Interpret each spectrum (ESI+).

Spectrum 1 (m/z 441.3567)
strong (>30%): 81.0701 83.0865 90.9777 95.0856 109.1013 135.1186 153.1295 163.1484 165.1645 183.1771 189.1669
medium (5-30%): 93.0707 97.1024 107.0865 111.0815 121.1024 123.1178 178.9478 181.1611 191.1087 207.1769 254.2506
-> Fragments with one fitting formula: 165.1645 C12H21+, 163.1484 C12H19+, 109.1013 C8H13+, 95.0856 C7H11+, 93.0707 C7H9+, 81.0701 C6H9+. Tentative formulas, best first: C26H49O5+ (39% of fragment height). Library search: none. RT 5.6 min.

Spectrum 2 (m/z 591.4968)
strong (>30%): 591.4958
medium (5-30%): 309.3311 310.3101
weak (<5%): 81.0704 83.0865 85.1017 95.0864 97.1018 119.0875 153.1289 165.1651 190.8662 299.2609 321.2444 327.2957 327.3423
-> Ion formula probably C35H68NaO5+. The call may need more than this one scan. RT 5.7 min.

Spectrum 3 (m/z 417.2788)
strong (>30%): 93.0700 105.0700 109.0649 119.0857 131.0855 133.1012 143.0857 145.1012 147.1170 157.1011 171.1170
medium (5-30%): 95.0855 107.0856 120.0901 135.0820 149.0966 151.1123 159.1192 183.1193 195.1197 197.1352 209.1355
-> Fragments with one fitting formula: 171.1170 C13H15+, 157.1011 C12H13+, 151.1123 C10H15O+, 149.0966 C10H13O+, 147.1170 C11H15+, 145.1012 C11H13+, 143.0857 C11H11+, 133.1012 C10H13+, 131.0855 C10H11+, 119.0857 C9H11+, 109.0649 C7H9O+, 107.0856 C8H11+, 105.0700 C8H9+, 95.0855 C7H11+, 93.0700 C7H9+. Tentative formulas, best first: C21H41N2O4S+ (92% of fragment height). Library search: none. RT 5.6 min.

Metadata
Source: Zea mays with Bacillus subtilis
MS platform: Q-Exactive
Study design: Corn tissue was incubated with Bacillus subtilis and compared with untreated control corn. Plant tissues were dissected and extracted with methanol for untargeted LC-MS/MS profiling, with samples arranged in multi-well plates.
Preparation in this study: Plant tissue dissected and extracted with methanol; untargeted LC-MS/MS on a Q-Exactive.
Extract: methanol
Material: corn plant tissue
Treatment: Bacillus subtilis inoculation
Dataset: Corn-Bacillus Interaction V
Keywords: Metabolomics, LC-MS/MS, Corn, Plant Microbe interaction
